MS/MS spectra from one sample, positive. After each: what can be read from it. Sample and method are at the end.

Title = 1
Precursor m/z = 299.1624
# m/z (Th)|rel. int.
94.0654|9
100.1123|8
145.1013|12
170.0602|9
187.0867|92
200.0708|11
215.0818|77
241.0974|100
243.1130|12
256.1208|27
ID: The ion is C17H24NaO3+. This ion alone may not settle the call. Retention 1791 s.

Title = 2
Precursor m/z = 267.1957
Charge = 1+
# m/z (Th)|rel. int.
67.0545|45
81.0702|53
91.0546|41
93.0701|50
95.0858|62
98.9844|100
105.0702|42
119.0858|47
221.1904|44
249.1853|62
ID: The ion is C16H27O3+. Estimated probability 0.99. Retention 1799 s.
Peaks: 67.0545 C5H7+; 81.0702 C6H9+ (loss of C10H18O3); 91.0546 C7H7+ (loss of C9H20O3); 93.0701 C7H9+ (loss of C9H18O3); 95.0858 C7H11+ (loss of C9H16O3); 105.0702 C8H9+ (loss of C8H18O3); 119.0858 C9H11+ (loss of C7H16O3); 221.1904 C15H25O+ (loss of CH2O2); 249.1853 C16H25O2+ (loss of H2O)

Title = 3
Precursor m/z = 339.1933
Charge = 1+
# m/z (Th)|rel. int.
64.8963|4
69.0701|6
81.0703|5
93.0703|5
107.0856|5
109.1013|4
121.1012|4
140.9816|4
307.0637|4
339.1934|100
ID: Ion formula probably C20H28NaO3+. This scan alone may not settle the call. Estimated probability 0.69. Retention 1785 s.
Peaks: 69.0701 C5H9+; 81.0703 C6H9+; 93.0703 C7H9+; 107.0856 C8H11+; 109.1013 C8H13+; 121.1012 C9H13+; 339.1934 C20H28NaO3+ (precursor)

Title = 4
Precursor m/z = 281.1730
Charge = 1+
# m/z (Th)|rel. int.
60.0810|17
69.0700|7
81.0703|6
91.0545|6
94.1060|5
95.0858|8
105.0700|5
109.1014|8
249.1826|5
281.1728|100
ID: Ion formula probably C14H26NaO4+. This scan alone may not settle the call. Retention 1784 s.

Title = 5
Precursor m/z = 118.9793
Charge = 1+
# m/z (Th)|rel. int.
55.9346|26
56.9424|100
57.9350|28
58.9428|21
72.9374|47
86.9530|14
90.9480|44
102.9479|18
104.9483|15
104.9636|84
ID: Likely inorganic or metal-containing ion. Estimated probability 0.80. Retention 1784 s.

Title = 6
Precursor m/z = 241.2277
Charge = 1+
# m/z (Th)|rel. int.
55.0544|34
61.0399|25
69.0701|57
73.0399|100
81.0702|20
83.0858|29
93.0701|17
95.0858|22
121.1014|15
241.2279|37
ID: Ion formula probably C14H29N2O+. Estimated probability 0.76. Retention 1791 s.
Peaks: 55.0544 C4H7+ (loss of C10H22N2O); 69.0701 C5H9+ (loss of C9H20N2O); 73.0399 C2H5N2O+ (loss of C12H24); 81.0702 C6H9+ (loss of C8H20N2O); 83.0858 C6H11+ (loss of C8H18N2O); 93.0701 C7H9+ (loss of C7H20N2O); 95.0858 C7H11+ (loss of C7H18N2O); 121.1014 C9H13+ (loss of C5H16N2O); 241.2279 C14H29N2O+ (precursor)

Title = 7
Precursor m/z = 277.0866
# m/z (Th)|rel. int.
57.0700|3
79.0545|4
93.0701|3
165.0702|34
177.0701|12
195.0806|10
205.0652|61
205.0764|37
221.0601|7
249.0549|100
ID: Ion formula probably C18H13O3+. Estimated probability 0.86. Retention 1801 s.
Peaks: 165.0702 C13H9+ (loss of C5H4O3); 177.0701 C14H9+ (loss of C4H4O3); 195.0806 C14H11O+ (loss of C4H2O2); 205.0652 C15H9O+ (loss of C3H4O2); 221.0601 C15H9O2+ (loss of C3H4O); 249.0549 C16H9O3+ (loss of C2H4)
Chance of each structure for C18H14O4 [M+H-H2O]+: 0.33 5-ethoxycarbonylphenanthrene-4-carboxylic acid, CCOC(=O)c1cccc2ccc3cccc(C(=O)O)c3c12; 0.67 not listed

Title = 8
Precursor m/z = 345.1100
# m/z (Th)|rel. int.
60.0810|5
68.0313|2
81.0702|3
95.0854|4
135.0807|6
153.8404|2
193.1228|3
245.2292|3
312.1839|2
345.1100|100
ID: Ion formula probably C20H18NaO4+. Retention 1800 s.

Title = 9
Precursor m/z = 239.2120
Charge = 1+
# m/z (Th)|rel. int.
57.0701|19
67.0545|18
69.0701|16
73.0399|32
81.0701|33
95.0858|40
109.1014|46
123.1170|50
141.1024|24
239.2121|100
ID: Ranked ion formulas (unconfirmed): C14H27N2O+ (score 0.44, explains 87%). Retention 1787 s.

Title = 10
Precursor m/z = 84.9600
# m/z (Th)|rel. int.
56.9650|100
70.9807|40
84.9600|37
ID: Reads as calcium adduct ion (CaCHO2+). Estimated probability 0.93. Retention 1781 s.

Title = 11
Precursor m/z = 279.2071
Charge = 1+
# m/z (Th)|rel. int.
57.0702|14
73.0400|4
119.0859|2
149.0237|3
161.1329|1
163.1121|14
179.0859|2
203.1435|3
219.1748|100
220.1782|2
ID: C16H27N2O2+; most likely C16H26N2O2 as [M+H]+. No structure assigned. Likely class: Benzene and substituted derivatives. Estimated probability 0.78. Retention 1797 s.
Peaks: 57.0702 C4H9+; 163.1121 C11H15O+ (loss of C5H12N2O); 219.1748 C15H23O+ (loss of CH4N2O)
Chance of each structure for C16H26N2O2 [M+H]+: 0.14 CN(Cc1cc(C(C)(C)C)c(O)c(C(C)(C)C)c1)N=O (in silico); 0.11 (3,5-ditert-butyl-4-hydroxyphenyl)methylurea, CC(C)(C)c1cc(CNC(N)=O)cc(C(C)(C)C)c1O; 0.75 not listed

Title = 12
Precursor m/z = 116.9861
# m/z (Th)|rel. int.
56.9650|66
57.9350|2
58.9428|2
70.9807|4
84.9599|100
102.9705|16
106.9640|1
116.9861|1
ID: Likely inorganic or metal-containing ion. Estimated probability 0.80. Retention 1785 s.

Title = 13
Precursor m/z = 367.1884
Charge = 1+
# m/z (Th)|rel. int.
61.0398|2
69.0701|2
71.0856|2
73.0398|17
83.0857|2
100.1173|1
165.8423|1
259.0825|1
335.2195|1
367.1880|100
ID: The ion is C21H28NaO4+. This ion alone may not settle the call. Retention 1779 s.

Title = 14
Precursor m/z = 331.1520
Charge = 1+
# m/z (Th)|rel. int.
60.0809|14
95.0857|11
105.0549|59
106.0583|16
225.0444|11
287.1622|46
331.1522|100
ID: Ion formula probably C17H24NaO5+. Estimated probability 0.51. Retention 1790 s.
Peaks: 95.0857 C7H11+; 105.0549 C4H9O3+; 287.1622 C16H24NaO3+ (loss of CO2); 331.1522 C17H24NaO5+ (precursor)

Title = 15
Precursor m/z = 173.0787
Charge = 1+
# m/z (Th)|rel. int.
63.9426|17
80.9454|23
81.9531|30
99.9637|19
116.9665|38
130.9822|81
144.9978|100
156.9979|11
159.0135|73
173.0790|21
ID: Ion formula probably C6H14NaO4+. Some main peaks are unassigned, so the spectrum may be mixed. Retention 1783 s.

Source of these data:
Acquired on: Orbitrap ID-X
Preparation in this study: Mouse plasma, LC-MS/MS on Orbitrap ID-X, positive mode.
Method: positive mode, Orbitrap ID-X
Run type: pooled QC
Data set: Snake Metabolomics bothrops Daboia
